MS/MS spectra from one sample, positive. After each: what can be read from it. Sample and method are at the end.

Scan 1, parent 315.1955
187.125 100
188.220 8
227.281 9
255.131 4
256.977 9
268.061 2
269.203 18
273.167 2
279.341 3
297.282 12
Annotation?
Tentative composition C20H27O3+. This scan alone may not settle the call. Much of the strong signal is not assigned to this ion. RT = 250 s

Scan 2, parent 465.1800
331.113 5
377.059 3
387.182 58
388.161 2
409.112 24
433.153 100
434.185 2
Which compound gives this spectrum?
Candidate ion formulas, none certain: C29H25N2O4+ (score 0.44, explains 58%). Losses from the precursor: CH4O to 433.153. RT = 269 s

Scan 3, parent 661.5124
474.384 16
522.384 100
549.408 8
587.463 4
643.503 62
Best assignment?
Losses from the precursor: H2O to 643.503. RT = 302 s

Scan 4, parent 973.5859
263.008 4 C5H13O8P2+
319.067 9
375.135 53
431.178 43
487.243 100
Which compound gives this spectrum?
Tentative composition C58H87O8P2+. This scan alone may not settle the call. Estimated probability 0.82. RT = 360 s.
Structure candidates for C29H43O4P [2M+H]+, most likely first: CC(C)(C)c1cc2c(c(C(C)(C)C)c1)OP(=O)(O)Oc1c(cc(C(C)(C)C)cc1C(C)(C)C)C2 (0.30); none of these (0.70)

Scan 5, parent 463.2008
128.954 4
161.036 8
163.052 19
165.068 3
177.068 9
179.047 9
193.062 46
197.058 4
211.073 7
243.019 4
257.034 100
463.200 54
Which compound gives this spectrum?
Candidate ion formulas, none certain: C21H37O7P2+ (score 0.11, explains 96%). RT = 487 s

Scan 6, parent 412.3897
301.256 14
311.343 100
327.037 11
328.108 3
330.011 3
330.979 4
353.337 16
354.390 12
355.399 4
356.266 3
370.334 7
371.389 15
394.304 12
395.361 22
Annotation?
Candidate ion formulas, none certain: C24H50N3O2+ (score 0.45, explains 32%). RT = 540 s

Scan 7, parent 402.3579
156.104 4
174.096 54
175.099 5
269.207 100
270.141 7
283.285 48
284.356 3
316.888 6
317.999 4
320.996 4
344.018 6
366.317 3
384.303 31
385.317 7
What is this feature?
The ion is C23H48NO4+. This scan alone may not settle the call. Much of the strong signal is not assigned to this ion. RT = 606 s

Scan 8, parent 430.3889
311.295 100 C20H39O2+
312.298 17
430.390 54 precursor
Identity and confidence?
Tentative composition C25H52NO4+. Estimated probability 0.80. RT = 625 s.
Structure candidates, most likely first: bis(2-hydroxyethyl)-methyl-(2-octadecanoyloxyethyl)azanium, CCCCCCCCCCCCCCCCCC(=O)OCC[N+](C)(CCO)CCO as [M]+ (0.23); 2-(2-prop-2-enoxyethoxy)ethyl octadecanoate, C=CCOCCOCCOC(=O)CCCCCCCCCCCCCCCCC as [M+NH4]+ (0.07); none of these (0.70)

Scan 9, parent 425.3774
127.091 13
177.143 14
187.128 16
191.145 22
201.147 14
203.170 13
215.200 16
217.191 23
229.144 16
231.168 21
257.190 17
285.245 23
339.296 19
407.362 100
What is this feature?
Tentative composition C30H49O+. Much of the strong signal is not assigned to this ion. RT = 673 s

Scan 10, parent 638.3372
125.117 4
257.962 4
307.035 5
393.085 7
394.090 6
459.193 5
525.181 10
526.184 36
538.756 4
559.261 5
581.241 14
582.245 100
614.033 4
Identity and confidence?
Tentative composition C33H54NO7P2+. Another ion of the same compound would help confirm this. Much of the strong signal is not assigned to this ion. RT = 720 s

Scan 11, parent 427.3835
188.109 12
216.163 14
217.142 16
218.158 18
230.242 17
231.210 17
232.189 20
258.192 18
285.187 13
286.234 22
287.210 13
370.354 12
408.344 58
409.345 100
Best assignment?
Unknown. RT = 760 s

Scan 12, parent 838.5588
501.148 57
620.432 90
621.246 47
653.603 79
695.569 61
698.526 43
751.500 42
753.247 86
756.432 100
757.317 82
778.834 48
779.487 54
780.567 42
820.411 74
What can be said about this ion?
Tentative composition C46H81NO10P+. Another ion of the same compound would help confirm this. RT = 830 s

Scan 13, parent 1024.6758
264.239 6
502.527 5
520.497 62
538.402 16
682.605 14
699.858 3
700.755 7
838.783 2
844.584 10
862.610 19 C42H88NO16+
942.359 2
961.447 3
1006.669 100 C52H96NO17+
Best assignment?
Tentative composition C52H98NO18+. Estimated probability 0.59. RT = 1061 s.
Structure candidates for C52H97NO18 [M+H]+, most likely first: CCCCCCCCCCCCCC=CC(O)C(COC1OC(CO)C(OC2OC(CO)C(OC3OC(CO)C(O)C(O)C3O)C(O)C2O)C(O)C1O)NC(=O)CCCCCCCCCCCCCCC (0.23); CCCCCCCCCCCCCC=CC(O)C(COC1OC(COC2OC(COC3OC(CO)C(O)C(O)C3O)C(O)C(O)C2O)C(O)C(O)C1O)NC(=O)CCCCCCCCCCCCCCC (0.04); Gb3Cer d18:0/16:1, CCCCCCCCCC=CCCCCC(=O)NC(COC1OC(CO)C(OC2OC(CO)C(OC3OC(CO)C(O)C(O)C3O)C(O)C2O)C(O)C1O)C(O)CCCCCCCCCCCCCCC (0.03); none of these (0.70)

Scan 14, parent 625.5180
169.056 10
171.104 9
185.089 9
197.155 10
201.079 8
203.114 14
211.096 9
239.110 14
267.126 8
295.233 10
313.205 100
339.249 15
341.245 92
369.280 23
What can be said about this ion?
The ion is C41H69O4+. This scan alone may not settle the call. RT = 1193 s

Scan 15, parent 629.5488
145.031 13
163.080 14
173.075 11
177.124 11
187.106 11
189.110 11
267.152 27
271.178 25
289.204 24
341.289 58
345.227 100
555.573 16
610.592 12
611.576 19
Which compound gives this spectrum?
Tentative composition C41H73O4+. Much of the strong signal is not assigned to this ion. RT = 1300 s

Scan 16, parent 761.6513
184.074 100 C5H15NO4P+
281.044 6
282.060 4
283.051 5
430.095 3
431.096 4
432.097 3
504.155 4
505.142 5
506.123 8
619.773 10
620.632 90 C41H82NO2+
638.615 3
743.704 7
What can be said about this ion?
Tentative composition C43H90N2O6P+. Estimated probability 0.90. RT = 1356 s

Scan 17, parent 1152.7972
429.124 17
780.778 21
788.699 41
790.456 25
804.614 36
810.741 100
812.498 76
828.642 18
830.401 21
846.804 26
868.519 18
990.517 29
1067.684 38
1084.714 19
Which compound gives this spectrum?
Tentative composition C60H114NO19+. Another ion of the same compound would help confirm this. RT = 1371 s

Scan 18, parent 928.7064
236.237 7 C16H30N+
252.269 13 C17H34N+
264.269 100 C18H34N+
282.279 13 C18H36NO+
340.358 3
574.593 3
586.593 5 C40H76NO+
588.608 8 C40H78NO+
604.603 9 C40H78NO2+
What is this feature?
A weak lead: Hex2Cer 40:1;O2, C52H99NO13, [M+H-H2O]+. Estimated probability 0.69. RT = 1380 s

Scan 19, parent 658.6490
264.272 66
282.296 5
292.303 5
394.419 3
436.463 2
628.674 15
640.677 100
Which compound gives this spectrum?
The ion is C44H84NO2+. This scan alone may not settle the call. Much of the strong signal is not assigned to this ion. RT = 1507 s

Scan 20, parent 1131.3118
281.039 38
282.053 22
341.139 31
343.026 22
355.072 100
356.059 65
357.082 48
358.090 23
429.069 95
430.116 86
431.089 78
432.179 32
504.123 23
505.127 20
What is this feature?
Likely siloxane background ion. This scan alone may not settle the call. Estimated probability 0.93. RT = 1523 s

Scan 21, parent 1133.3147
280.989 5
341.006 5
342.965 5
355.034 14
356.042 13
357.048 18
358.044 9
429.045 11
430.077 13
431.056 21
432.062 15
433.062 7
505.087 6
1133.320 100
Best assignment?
Likely siloxane background ion. This scan alone may not settle the call. Estimated probability 0.93. RT = 1524 s

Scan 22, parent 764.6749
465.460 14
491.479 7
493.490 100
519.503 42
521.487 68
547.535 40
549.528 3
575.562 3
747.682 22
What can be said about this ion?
Tentative composition C47H90NO6+. RT = 1552 s

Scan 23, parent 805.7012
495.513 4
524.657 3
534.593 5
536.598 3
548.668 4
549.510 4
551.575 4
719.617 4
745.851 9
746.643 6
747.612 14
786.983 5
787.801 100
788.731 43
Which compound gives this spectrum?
Tentative composition C49H93N2O6+. Another ion of the same compound would help confirm this. Much of the strong signal is not assigned to this ion. RT = 1556 s

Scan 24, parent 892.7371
293.213 3
311.222 7 C18H31O4+
545.529 4 C37H69O2+
547.508 100 C36H67O3+
593.527 4
621.529 17
649.554 4
857.759 2
875.729 28
892.737 2 precursor
What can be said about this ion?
Tentative composition C57H98NO6+. RT = 1570 s

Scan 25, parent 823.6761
519.493 2
541.458 16
543.462 1
547.495 5 C32H67O6+
569.478 52 C34H65O6+
570.454 2
575.527 2
595.517 1
597.510 15 C36H69O6+
823.678 100 precursor
Best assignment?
Tentative composition C53H91O6+. Another ion of the same compound would help confirm this. Estimated probability 0.56. RT = 1589 s

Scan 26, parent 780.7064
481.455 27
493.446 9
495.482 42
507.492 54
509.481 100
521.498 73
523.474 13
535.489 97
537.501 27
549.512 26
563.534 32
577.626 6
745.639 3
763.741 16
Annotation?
Tentative composition C48H94NO6+. RT = 1605 s

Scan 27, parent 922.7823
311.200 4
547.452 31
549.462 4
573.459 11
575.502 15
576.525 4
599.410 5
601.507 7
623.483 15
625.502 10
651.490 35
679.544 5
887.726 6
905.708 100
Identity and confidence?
Tentative composition C59H104NO6+. Much of the strong signal is not assigned to this ion. RT = 1616 s

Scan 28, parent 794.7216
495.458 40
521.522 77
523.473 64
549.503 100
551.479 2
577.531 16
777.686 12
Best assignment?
Tentative composition C49H96NO6+. RT = 1618 s

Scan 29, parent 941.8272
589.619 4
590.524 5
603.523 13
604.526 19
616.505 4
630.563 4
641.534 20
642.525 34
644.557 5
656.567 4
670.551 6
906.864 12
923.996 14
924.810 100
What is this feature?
The ion is C59H109N2O6+. Another ion of the same compound would help confirm this. RT = 1672 s

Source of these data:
Sample origin: Homo sapiens
Mass spectrometer: LTQ Orbitrap Velos
Material: cultured cells (lipid extract)
Method: positive ion mode lipidomics, LC-MS/MS
Time: 48 h post infection
Treatment: mock infection
Strain: Huh7 cell line
Study: A global lipid map defines a network essential for Zika virus replication
MassIVE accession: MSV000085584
